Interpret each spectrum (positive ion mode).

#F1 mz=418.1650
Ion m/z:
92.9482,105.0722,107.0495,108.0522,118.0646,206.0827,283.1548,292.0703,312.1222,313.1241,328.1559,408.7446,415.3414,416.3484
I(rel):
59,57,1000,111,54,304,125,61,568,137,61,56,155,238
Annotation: Fragments with one fitting formula: 118.0646 C8H8N+, 107.0495 C7H7O+. tR 4.1 min.

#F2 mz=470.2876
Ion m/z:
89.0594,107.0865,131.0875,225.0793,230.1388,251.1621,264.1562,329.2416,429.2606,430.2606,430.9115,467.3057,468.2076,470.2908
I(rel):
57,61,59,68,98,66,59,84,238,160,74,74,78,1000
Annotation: Ion formula C26H41NNaO5+; adduct and structure open. This ion alone may not settle the call. tR 4.3 min.

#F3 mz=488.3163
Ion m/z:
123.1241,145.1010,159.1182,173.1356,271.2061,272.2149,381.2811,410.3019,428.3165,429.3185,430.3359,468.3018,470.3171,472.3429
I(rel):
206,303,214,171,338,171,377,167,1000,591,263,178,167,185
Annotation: Fragments with one fitting formula: 145.1010 C11H13+. tR 4.6 min.

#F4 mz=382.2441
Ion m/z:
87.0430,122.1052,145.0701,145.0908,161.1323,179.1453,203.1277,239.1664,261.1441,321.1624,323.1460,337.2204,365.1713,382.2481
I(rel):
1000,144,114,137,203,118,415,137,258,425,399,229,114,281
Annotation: Fragments with one fitting formula: 161.1323 C12H17+, 87.0430 C4H7O2+. tR 4.6 min.

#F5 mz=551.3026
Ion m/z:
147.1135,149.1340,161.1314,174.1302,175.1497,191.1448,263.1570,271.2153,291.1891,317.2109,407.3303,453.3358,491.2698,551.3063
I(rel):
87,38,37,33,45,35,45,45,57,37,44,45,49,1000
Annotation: Ion formula C30H47O7S+; adduct and structure open. This scan alone may not settle the call. tR 4.8 min.

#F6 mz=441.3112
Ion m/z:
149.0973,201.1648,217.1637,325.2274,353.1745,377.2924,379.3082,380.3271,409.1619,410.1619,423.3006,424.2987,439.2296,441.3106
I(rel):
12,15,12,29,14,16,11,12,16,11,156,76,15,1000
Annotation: Ion formula probably C27H41N2O3+. (p = 0.59). tR 5.0 min.
Peak assignments: 201.1648 = C15H21+ | 325.2274 = C21H29N2O+ | 377.2924 = C23H39NO3+• | 423.3006 = C27H39N2O2+ loss of H2O | 441.3106 = C27H41N2O3+ precursor

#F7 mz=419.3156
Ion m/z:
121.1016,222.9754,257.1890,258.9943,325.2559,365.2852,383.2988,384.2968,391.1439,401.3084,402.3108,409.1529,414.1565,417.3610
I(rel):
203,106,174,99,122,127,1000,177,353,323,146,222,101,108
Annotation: Ion C26H43O4+, likely [M+H]+ of C26H42O4; structure open. tR 5.0 min.

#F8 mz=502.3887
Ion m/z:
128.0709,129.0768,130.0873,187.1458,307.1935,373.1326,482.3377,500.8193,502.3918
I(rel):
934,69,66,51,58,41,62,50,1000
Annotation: Ion formula probably C31H52NO4+. Likely class: Steroids and steroid derivatives. (p = 0.80). tR 5.0 min.
Peak assignments: 128.0709 = C6H10NO2+ | 502.3918 = C31H52NO4+ precursor

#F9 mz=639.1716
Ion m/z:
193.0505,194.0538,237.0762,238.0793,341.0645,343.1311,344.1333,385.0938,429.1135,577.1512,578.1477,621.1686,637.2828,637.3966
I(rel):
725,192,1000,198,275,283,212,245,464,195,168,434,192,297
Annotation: Ion C32H31O14+, likely [M+H]+ of C32H30O14; structure open. tR 5.1 min.

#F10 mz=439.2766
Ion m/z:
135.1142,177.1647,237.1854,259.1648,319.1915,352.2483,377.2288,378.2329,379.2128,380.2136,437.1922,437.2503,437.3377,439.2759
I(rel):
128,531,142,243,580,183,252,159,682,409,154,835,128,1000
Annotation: Ion formula C21H40N2NaO6+; adduct and structure open. This ion alone may not settle the call. tR 5.7 min.

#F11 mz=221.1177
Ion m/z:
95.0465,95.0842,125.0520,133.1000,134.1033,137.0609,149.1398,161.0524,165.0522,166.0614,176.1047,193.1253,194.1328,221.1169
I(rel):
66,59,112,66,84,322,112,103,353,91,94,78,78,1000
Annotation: Ion formula C13H17O3+; adduct and structure open. This scan alone may not settle the call. tR 5.7 min.

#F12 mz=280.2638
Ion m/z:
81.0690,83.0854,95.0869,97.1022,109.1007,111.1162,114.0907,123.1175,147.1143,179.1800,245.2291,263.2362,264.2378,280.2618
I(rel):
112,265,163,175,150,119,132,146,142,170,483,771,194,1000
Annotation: Probably FA 18:2 amide, C18H33NO, as [M+H]+. (p = 0.89). tR 6.8 min.
Peak assignments: 81.0690 = C6H9+ | 83.0854 = C6H11+ | 109.1007 = C8H13+ | 111.1162 = C8H15+ | 114.0907 = C6H12NO+ | 123.1175 = C9H15+ | 179.1800 = C13H23+ | 263.2362 = C18H31O+ loss of NH3 | 280.2618 = C18H34NO+ precursor

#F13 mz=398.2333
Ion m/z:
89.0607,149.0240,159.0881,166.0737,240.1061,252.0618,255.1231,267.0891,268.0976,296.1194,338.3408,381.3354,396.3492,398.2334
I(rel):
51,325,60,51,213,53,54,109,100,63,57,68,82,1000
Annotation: [M+H]+ of C24H31NO4; best candidate, uncertain: Diethylamino hydroxybenzoyl hexyl benzoate, CCCCCCOC(=O)c1ccccc1C(=O)c1ccc(N(CC)CC)cc1O. tR 7.1 min.

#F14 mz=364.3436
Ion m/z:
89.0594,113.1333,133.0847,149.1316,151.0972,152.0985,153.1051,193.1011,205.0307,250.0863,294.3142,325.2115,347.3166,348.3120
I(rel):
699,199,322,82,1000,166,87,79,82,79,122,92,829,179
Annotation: Tentatively 2-[2-(2-tetradecoxyethoxy)ethoxy]ethanol, CCCCCCCCCCCCCCOCCOCCOCCO or a related isomer (C20H42O4, [M+NH4]+). Likely class: Organooxygen compounds. (p = 0.66). tR 7.4 min.
Structure candidates for C20H42O4 [M+NH4]+, most likely first: 2-[2-(2-tetradecoxyethoxy)ethoxy]ethanol, CCCCCCCCCCCCCCOCCOCCOCCO, p=66% | something else, p=34%
Peak assignments: 113.1333 = C8H17+ | 149.1316 = C11H17+ | 151.0972 = C6H15O4+ | 347.3166 = C20H43O4+ loss of NH3 | 348.3120 = C19H42NO4+ loss of CH4

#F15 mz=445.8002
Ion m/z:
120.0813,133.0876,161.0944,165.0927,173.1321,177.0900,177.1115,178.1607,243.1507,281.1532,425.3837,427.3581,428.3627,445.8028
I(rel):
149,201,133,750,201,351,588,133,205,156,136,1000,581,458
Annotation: Fragments with one fitting formula: 173.1321 C13H17+, 120.0813 C8H10N+. tR 7.4 min.

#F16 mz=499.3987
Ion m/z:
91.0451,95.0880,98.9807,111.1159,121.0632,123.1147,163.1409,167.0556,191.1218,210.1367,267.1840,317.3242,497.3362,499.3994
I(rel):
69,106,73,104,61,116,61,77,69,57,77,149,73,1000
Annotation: Fragments with one fitting formula: 111.1159 C8H15+. tR 8.1 min.

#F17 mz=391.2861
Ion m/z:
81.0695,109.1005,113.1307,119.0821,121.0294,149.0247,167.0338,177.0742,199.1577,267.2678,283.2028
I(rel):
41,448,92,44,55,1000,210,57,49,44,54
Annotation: Ion C24H39O4+, likely [M+H]+ of C24H38O4; structure open. tR 8.4 min.

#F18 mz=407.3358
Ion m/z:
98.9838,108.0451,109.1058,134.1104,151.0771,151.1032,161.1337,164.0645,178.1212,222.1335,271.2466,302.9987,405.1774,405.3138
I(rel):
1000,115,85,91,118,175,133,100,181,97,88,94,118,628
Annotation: Fragments with one fitting formula: 108.0451 C6H6NO+. tR 8.5 min.

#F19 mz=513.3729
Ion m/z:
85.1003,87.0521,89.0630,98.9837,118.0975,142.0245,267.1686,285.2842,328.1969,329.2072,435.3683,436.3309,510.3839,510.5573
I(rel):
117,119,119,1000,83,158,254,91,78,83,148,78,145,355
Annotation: Fragments with one fitting formula: 118.0975 C4H12N3O+, 85.1003 C6H13+. tR 8.8 min.

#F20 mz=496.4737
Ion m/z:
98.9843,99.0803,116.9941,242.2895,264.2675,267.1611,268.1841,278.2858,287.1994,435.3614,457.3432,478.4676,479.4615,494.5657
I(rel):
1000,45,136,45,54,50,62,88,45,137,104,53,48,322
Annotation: Ion formula probably C31H62NO3+. This scan alone may not settle the call. Some main peaks are unassigned, so the spectrum may be mixed. tR 9.1 min.

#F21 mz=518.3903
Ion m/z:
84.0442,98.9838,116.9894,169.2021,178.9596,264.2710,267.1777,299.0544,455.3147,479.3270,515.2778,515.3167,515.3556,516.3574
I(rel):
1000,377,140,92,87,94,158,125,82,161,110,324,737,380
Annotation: Fragments with one fitting formula: 84.0442 C4H6NO+. Commonly read as 84.0442 (glutamate or glutamine fragment), though other structures fit. tR 9.3 min.

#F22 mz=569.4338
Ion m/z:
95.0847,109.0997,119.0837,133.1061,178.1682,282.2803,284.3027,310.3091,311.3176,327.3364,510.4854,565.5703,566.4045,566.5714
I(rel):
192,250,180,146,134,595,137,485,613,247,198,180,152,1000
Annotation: Fragments with one fitting formula: 95.0847 C7H11+. tR 9.4 min.

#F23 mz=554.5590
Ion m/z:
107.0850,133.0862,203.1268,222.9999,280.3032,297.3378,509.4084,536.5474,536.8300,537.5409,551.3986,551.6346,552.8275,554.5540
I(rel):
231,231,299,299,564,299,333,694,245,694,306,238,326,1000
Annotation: Neutral losses: H2O to 536.5474. Fragments with one fitting formula: 133.0862 C6H13O3+, 107.0850 C8H11+. Commonly read as 133.0862 (polyethylene glycol unit), though other structures fit. tR 10.5 min.

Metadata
Source: Homo sapiens
Mass spectrometer: maXis impact HD
Method: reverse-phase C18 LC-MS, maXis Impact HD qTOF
Material: stool (fecal swab)
Extract: 90% ethanol-water
Data set: American Gut Phase 1 - Metabolomics
MassIVE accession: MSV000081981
